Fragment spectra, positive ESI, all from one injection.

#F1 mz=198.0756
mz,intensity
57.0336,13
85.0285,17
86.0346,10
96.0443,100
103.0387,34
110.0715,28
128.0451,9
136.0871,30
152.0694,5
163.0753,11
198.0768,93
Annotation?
Small ions: 103.0387 C4H7O3+, 96.0443 C5H6NO+, 85.0285 C4H5O2+, 57.0336 C3H5O+. Retention 579 s.

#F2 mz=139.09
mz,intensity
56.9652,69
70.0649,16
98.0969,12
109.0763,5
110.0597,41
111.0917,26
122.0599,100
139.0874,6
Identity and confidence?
Not annotated. Retention 774 s.

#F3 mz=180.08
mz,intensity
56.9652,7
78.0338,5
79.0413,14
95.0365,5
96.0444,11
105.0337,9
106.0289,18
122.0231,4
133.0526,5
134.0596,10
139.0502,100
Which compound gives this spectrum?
Small ions: 78.0338 C5H4N+. Retention 517 s.

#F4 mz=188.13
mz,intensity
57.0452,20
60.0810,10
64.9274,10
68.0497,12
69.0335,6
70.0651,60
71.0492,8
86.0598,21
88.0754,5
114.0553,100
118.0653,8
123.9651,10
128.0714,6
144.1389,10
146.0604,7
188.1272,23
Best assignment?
Small ions: 118.0653 C8H8N+, 114.0553 C5H8NO2+, 71.0492 C4H7O+, 70.0651 C4H8N+, 69.0335 C4H5O+, 68.0497 C4H6N+, 60.0810 C3H10N+. Often a marker: 70.0651 (proline immonium); isomers are possible. Retention 636 s.

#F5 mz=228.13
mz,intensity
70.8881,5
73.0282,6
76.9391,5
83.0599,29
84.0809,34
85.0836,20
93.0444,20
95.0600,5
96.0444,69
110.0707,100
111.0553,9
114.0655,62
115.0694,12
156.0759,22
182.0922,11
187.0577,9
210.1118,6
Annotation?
Small ions: 73.0282 C3H5O2+. Retention 588 s.

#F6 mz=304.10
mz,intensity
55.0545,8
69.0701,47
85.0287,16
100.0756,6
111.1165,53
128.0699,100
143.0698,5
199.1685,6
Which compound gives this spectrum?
Small ions: 100.0756 C5H10NO+, 85.0287 C4H5O2+, 69.0701 C5H9+, 55.0545 C4H7+. Retention 558 s.

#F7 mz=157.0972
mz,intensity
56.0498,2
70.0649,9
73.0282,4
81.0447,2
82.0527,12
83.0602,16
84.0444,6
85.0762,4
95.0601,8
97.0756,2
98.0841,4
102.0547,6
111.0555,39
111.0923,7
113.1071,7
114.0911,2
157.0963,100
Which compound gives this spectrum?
Small ions: 113.1071 C6H13N2+, 111.0555 C5H7N2O+, 102.0547 C4H8NO2+, 95.0601 C5H7N2+, 84.0444 C4H6NO+, 83.0602 C4H7N2+, 73.0282 C3H5O2+, 70.0649 C4H8N+. Often a marker: 70.0649 (proline immonium); isomers are possible. Retention 641 s.

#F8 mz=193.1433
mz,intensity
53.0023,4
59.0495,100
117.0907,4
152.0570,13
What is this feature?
Small ions: 59.0495 C3H7O+. Retention 656 s.

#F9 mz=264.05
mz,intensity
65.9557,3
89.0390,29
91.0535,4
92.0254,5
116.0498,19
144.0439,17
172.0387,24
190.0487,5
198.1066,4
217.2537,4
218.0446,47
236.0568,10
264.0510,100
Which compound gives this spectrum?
Small ions: 116.0498 C8H6N+, 89.0390 C7H5+. Retention 769 s.

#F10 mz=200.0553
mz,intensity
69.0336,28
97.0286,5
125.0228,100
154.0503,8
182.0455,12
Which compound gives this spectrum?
Small ions: 154.0503 C7H8NO3+, 69.0336 C4H5O+. Retention 522 s.

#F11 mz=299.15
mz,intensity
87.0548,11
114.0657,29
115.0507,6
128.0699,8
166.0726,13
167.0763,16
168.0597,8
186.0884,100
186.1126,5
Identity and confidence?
Small ions: 87.0548 C3H7N2O+. Retention 557 s.

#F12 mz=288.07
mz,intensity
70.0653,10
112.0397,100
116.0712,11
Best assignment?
Small ions: 112.0397 C5H6NO2+, 70.0653 C4H8N+. Retention 684 s.

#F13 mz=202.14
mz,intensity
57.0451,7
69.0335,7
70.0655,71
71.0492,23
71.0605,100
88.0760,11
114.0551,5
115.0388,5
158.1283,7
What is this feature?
Small ions: 158.1283 C7H16N3O+. Retention 573 s.

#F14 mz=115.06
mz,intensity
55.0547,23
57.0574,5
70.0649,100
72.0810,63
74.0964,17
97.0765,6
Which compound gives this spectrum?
Small ions: 55.0547 C4H7+. Retention 587 s.

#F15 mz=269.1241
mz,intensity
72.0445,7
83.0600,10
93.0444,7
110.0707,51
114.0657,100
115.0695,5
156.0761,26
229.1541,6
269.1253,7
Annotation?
Small ions: 114.0657 C4H8N3O+, 93.0444 C5H5N2+, 83.0600 C4H7N2+, 72.0445 C3H6NO+. Retention 551 s.

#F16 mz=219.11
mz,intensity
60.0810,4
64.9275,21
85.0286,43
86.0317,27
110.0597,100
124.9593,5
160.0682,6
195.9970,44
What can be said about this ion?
The ion at 110.0597 would be the monomer if this is a proton-bound dimer. Small ions: 110.0597 C6H8NO+, 85.0286 C4H5O2+. Often a marker: 85.0286 (the acylcarnitine marker); isomers are possible. Retention 527 s.

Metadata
Organism: Homo sapiens
Instrument: Q Exactive
Preparation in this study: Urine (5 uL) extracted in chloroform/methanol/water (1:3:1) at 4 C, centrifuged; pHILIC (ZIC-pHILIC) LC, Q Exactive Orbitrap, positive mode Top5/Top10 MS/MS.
Material: urine
Clinical group: resistant hypertension patients
Extract: chloroform/methanol/water (1:3:1)
Method: pHILIC, Q Exactive, positive mode MS/MS
Smoking: Smoker
Data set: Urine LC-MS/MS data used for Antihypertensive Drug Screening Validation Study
